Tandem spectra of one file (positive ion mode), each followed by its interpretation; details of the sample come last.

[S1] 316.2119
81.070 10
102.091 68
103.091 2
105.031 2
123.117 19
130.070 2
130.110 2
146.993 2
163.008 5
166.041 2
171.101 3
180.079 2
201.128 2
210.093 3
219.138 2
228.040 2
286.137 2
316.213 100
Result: C16H30NO5+; most likely C16H29NO5 as [M+H]+. No structure assigned. This scan alone may not settle the call. Estimated probability 0.74. RT = 2.6 min.
Peaks:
81.070 C6H9+
102.091 C5H12NO+
123.117 C9H15+
316.213 C16H30NO5+ (precursor)
Chance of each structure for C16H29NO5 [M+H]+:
COC(=O)CCC(=O)OCCN1C(C)(C)CC(O)CC1(C)C, p=0.16
none of these, p=0.84

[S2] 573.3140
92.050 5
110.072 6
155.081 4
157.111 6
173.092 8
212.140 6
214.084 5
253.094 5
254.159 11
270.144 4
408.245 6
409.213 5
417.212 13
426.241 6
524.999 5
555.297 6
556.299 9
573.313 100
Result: Ion formula probably C27H41N8O6+. Estimated probability 0.58. RT = 2.6 min.
Peaks:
110.072 C5H8N3+
155.081 C7H11N2O2+
173.092 C7H13N2O3+
212.140 C10H18N3O2+
214.084 C9H8N7+
270.144 C12H20N3O4+
417.212 C21H29N4O5+
426.241 C25H28N7+
573.313 C27H41N8O6+ (precursor)
Chance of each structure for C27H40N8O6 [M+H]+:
NC(N)=NCCCC(N)C(=O)N1CCCC1C(=O)N1CCCC1C(=O)NCC(=O)NC(Cc1ccccc1)C(=O)O, p=0.43
none of these, p=0.57

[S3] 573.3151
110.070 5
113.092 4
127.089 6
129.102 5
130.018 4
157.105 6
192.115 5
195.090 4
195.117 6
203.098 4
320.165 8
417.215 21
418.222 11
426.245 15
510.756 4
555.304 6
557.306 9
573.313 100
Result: Likely NC(N)=NCCCC(N)C(=O)N1CCCC1C(=O)N1CCCC1C(=O)NCC(=O)NC(Cc1ccccc1)C(=O)O or a close isomer (C27H40N8O6, [M+H]+). Estimated probability 0.70. RT = 2.6 min.
Peaks:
129.102 C6H13N2O+
192.115 C12H16O2+•
195.090 C10H13NO3+•
195.117 C15H15+
320.165 C21H22NO2+
426.245 C18H32N7O5+
555.304 C27H39N8O5+ loss of H2O
573.313 C27H41N8O6+ (precursor)
Chance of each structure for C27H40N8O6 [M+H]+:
NC(N)=NCCCC(N)C(=O)N1CCCC1C(=O)N1CCCC1C(=O)NCC(=O)NC(Cc1ccccc1)C(=O)O, p=0.70
none of these, p=0.30

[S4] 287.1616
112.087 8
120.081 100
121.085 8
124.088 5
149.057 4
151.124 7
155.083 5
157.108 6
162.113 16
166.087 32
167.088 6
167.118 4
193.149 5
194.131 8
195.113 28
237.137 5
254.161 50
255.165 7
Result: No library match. No confident formula. Small ions: 166.087 C9H12NO2+, 157.108 C6H13N4O+, 120.081 C8H10N+, 112.087 C5H10N3+. Possible markers: 120.081 (phenylalanine immonium). RT = 2.6 min

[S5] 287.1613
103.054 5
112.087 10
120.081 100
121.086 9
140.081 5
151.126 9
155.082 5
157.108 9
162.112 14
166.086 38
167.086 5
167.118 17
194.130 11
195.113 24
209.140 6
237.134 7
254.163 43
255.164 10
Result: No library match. No confident formula. Small ions: 167.118 C9H15N2O+, 162.112 C7H16NO3+, 157.108 C6H13N4O+, 120.081 C8H10N+, 112.087 C5H10N3+. Possible markers: 120.081 (phenylalanine immonium). RT = 2.6 min

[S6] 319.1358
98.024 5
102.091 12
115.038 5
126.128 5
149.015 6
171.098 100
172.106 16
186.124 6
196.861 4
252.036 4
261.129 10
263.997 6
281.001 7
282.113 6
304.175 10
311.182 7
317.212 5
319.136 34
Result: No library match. No confident formula. Small ions: 102.091 C5H12NO+, 98.024 C4H4NO2+. RT = 2.5 min

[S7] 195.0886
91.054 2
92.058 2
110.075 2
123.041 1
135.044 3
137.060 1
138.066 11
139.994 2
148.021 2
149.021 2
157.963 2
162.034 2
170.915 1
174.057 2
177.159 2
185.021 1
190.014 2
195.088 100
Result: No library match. No confident formula. Small ions: 138.066 C6H8N3O+, 137.060 C8H9O2+, 91.054 C7H7+. Possible markers: 91.054 (benzyl or tropylium). RT = 2.5 min

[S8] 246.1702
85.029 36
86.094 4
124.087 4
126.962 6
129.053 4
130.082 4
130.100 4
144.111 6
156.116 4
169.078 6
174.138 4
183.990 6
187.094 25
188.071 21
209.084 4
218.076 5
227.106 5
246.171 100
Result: Ion formula probably C12H24NO4+. RT = 2.5 min

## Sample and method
Species: Homo sapiens
Instrument: maXis 4G
Preparation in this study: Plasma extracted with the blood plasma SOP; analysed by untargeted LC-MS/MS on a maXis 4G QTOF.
Clinical group: healthy
Material: blood plasma
Title: Nobel twin study blood plasma
Repository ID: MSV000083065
